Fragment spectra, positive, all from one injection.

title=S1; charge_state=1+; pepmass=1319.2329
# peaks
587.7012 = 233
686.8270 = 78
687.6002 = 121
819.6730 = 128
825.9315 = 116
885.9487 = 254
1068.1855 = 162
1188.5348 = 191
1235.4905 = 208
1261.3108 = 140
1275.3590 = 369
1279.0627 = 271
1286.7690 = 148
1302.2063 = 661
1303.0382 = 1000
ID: Ion formula probably C90H160NO4+. Another ion of the same compound would help confirm this. Some main peaks are unassigned, so the spectrum may be mixed. Elutes at 1765 s.

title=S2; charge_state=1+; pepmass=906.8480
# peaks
165.9441 = 20
178.1734 = 23
255.2317 = 51 C16H31O2+
265.9379 = 24
270.0088 = 23
277.7681 = 25
283.2634 = 1000 C18H35O2+
311.2946 = 644 C20H39O2+
354.1764 = 22
403.3076 = 24
585.6951 = 27
605.5552 = 43
665.0259 = 24
769.2558 = 32
906.8465 = 102 C57H112NO6+ precursor
ID: Ion formula probably C57H112NO6+. Elutes at 1767 s.

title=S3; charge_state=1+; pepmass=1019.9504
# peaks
95.0854 = 103 C7H11+
109.1011 = 106 C8H13+
121.1014 = 67 C9H13+
123.1170 = 77 C9H15+
135.1172 = 115 C10H15+
147.1171 = 157 C11H15+
149.1327 = 96 C11H17+
161.1326 = 152 C12H17+
175.1483 = 85 C13H19+
215.1802 = 61 C16H23+
259.2430 = 61 C19H31+
287.2735 = 54 C21H35+
369.3520 = 417 C27H45+
689.6239 = 114 C48H81O2+
697.6683 = 63
737.6972 = 121 C54H89+
743.6747 = 60
1019.9520 = 1000 C72H123O2+ precursor
ID: Likely formula C72H122O2 ([M+H]+, ion C72H123O2+). A better scan would help confirm this. Confidence 0.71. Elutes at 1768 s.
Structure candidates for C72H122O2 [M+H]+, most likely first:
- 0.25 CC(C)CCCC(C)C1CCC2C3CC=C4CC(CCCCCCCCC=CCCCCCCCC(=O)OC5CCC6(C)C(=CCC7C6CCC6(C)C(C(C)CCCC(C)C)CCC76)C5)CCC4(C)C3CCC12C
- 0.75 something else

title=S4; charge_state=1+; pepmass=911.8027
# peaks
95.0854 = 18 C7H11+
97.1012 = 11 C7H13+
109.1013 = 14 C8H13+
265.2530 = 15 C18H33O+
267.2690 = 12 C18H35O+
577.5211 = 16 C37H69O4+
599.5032 = 15 C37H68NaO4+
605.5519 = 198 C39H73O4+
606.5557 = 79
607.5666 = 104
608.5710 = 38
627.5334 = 215 C39H72NaO4+
628.5375 = 83
629.5486 = 97
630.5531 = 35
633.5831 = 21 C41H77O4+
655.5646 = 23 C41H76NaO4+
911.8063 = 1000 C57H108NaO6+ precursor
ID: Likely formula C57H108O6 ([M+Na]+, ion C57H108NaO6+). Likely class: Glycerolipids. Confidence 0.87. Elutes at 1769 s.

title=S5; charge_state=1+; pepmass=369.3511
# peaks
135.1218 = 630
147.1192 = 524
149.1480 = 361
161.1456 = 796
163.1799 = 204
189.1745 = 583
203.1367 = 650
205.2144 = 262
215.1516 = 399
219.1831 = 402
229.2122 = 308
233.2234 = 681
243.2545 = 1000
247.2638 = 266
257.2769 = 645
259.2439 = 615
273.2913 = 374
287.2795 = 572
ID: Ion formula probably C27H45+. A better scan would help confirm this. Some main peaks are unassigned, so the spectrum may be mixed. Elutes at 1771 s.

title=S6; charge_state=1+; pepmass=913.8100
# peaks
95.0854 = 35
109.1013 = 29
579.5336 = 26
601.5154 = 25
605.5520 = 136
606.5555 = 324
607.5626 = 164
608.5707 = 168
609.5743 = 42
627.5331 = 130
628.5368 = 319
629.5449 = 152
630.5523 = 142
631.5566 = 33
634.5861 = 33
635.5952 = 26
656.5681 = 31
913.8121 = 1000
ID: Low-mass fragments fit 109.1013 C8H13+, 95.0854 C7H11+. Elutes at 1772 s.

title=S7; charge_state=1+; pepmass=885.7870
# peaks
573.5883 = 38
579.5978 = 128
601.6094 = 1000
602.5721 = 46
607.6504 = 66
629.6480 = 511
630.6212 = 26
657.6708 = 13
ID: The ion is C55H106NaO6+. A better scan would help confirm this. Elutes at 1774 s.

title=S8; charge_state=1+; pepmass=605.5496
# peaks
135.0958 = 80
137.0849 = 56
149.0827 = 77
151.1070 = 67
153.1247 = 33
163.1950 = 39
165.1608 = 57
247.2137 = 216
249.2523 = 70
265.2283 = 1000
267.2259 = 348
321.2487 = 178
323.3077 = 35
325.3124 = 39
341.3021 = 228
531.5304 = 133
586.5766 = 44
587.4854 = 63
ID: The ion is C39H73O4+. A better scan would help confirm this. Elutes at 1774 s.

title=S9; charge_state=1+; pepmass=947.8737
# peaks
95.0851 = 389 C7H11+
97.1011 = 278 C7H13+
97.9877 = 209 C3NO3+
109.1013 = 393 C8H13+
135.1175 = 224 C10H15+
309.2797 = 242 C20H37O2+
311.2980 = 367
397.0990 = 205
576.5051 = 399
577.5213 = 373 C37H69O4+
578.5241 = 316
643.5726 = 452
647.5981 = 565 C42H79O4+
648.6021 = 1000
665.5494 = 593 C39H73N2O6+
674.6157 = 354
772.3754 = 193
887.7899 = 225 C56H105NO6+•
ID: Ion formula probably C59H115N2O6+. Another ion of the same compound would help confirm this. Confidence 0.67. Elutes at 1774 s.

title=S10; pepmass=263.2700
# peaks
104.9923 = 45
132.1383 = 1000 C7H18NO+
146.1542 = 24
ID: Ion formula probably C14H35N2O2+. Confidence 0.74. Elutes at 1777 s.

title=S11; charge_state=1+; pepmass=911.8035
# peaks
95.0854 = 14 C7H11+
97.1012 = 8 C7H13+
109.1012 = 13 C8H13+
265.2530 = 13 C18H33O+
267.2686 = 11 C18H35O+
577.5211 = 15 C37H69O4+
599.5023 = 16 C37H68NaO4+
605.5516 = 185 C39H73O4+
606.5551 = 52
607.5670 = 97 C39H75O4+
608.5708 = 30
627.5330 = 198 C39H72NaO4+
628.5371 = 60
629.5490 = 86
630.5538 = 25
633.5837 = 16 C41H77O4+
655.5647 = 20 C41H76NaO4+
911.8054 = 1000 C57H108NaO6+ precursor
ID: Likely formula C57H108O6 ([M+Na]+, ion C57H108NaO6+). Likely class: Glycerolipids. Confidence 0.87. Elutes at 1779 s.

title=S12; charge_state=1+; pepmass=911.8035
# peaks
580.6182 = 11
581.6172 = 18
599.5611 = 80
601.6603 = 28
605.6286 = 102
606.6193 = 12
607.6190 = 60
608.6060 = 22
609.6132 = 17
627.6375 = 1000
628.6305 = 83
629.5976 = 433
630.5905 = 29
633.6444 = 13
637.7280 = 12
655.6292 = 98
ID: The ion is C57H108NaO6+. A better scan would help confirm this. Elutes at 1780 s.

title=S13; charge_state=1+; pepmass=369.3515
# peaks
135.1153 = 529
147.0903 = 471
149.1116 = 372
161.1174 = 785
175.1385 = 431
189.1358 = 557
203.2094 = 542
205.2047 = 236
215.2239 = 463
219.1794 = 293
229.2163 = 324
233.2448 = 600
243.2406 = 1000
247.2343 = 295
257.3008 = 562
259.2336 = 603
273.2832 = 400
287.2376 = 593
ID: Ion formula probably C27H45+. A better scan would help confirm this. Some main peaks are unassigned, so the spectrum may be mixed. Elutes at 1783 s.

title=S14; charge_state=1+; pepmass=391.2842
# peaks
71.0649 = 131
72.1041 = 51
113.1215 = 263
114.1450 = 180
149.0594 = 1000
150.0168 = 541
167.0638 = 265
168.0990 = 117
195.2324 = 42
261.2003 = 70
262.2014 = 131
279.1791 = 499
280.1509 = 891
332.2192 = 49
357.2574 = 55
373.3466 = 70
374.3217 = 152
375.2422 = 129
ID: Ion formula probably C24H39O4+. Some main peaks are unassigned, so the spectrum may be mixed. Elutes at 1784 s.

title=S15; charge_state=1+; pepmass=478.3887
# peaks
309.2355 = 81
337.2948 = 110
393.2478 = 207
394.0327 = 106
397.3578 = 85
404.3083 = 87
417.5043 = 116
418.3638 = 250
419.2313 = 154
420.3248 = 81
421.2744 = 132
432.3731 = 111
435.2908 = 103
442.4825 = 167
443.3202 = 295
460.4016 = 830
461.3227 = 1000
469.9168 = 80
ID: Ion formula probably C29H52NO4+. A better scan would help confirm this. Some main peaks are unassigned, so the spectrum may be mixed. Elutes at 1785 s.

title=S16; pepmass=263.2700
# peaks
104.9922 = 62
132.1384 = 1000 C7H18NO+
146.1541 = 20
245.2271 = 11
ID: Ion formula probably C14H35N2O2+. Confidence 0.74. Elutes at 1786 s.

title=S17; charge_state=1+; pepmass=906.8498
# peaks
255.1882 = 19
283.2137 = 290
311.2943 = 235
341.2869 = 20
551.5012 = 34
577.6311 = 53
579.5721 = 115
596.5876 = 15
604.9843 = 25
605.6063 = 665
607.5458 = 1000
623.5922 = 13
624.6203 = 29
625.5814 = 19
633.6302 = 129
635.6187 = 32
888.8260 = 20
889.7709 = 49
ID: Ion formula probably C57H112NO6+. Elutes at 1788 s.

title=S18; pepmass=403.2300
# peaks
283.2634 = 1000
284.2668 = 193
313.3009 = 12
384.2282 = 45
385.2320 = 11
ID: Ion formula probably C20H35O8+. A better scan would help confirm this. Confidence 0.73. Elutes at 1792 s.

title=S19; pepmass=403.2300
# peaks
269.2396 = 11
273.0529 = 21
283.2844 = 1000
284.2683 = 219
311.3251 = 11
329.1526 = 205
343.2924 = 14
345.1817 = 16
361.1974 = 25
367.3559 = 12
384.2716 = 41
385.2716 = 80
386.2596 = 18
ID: Ion formula probably C20H35O8+. A better scan would help confirm this. Some main peaks are unassigned, so the spectrum may be mixed. Elutes at 1793 s.

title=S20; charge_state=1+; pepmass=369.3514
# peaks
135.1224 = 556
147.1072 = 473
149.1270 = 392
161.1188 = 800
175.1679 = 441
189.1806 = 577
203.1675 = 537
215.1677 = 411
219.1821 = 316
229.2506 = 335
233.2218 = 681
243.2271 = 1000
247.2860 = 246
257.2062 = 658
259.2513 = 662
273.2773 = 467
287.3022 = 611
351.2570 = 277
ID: The ion is C27H45+. A better scan would help confirm this. Some main peaks are unassigned, so the spectrum may be mixed. Elutes at 1796 s.

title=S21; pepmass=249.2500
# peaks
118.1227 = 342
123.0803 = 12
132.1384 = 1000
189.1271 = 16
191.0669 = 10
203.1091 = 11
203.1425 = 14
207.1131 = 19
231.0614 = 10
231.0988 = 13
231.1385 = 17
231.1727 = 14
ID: Unassigned. Elutes at 1796 s.

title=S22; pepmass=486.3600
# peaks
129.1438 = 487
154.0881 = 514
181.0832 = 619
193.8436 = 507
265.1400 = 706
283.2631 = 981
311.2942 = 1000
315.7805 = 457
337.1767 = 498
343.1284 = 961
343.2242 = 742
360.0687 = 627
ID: Ion formula probably C30H48NO4+. A better scan would help confirm this. Elutes at 1800 s.

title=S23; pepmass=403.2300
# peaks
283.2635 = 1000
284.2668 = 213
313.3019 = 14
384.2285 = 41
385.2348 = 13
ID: Candidate ion formulas, none certain: C24H35O3S+ (score 0.30, explains 53%). Elutes at 1803 s.

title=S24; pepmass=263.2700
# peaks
104.9922 = 58
132.1384 = 1000 C7H18NO+
146.1541 = 21
ID: Ion formula probably C14H35N2O2+. Confidence 0.74. Elutes at 1807 s.

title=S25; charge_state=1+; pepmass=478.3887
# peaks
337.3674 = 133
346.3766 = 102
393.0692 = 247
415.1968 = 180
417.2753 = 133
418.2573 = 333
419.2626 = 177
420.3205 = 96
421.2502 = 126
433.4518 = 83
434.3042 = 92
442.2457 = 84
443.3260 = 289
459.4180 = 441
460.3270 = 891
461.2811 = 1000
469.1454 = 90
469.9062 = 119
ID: Ion formula probably C29H52NO4+. A better scan would help confirm this. Some main peaks are unassigned, so the spectrum may be mixed. Elutes at 1808 s.

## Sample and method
Organism: Homo sapiens
Mass spectrometer: LTQ Velos ETD
Method: LC-MS/MS lipidomics positive mode
Clinical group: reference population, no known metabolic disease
Material: blood plasma
Data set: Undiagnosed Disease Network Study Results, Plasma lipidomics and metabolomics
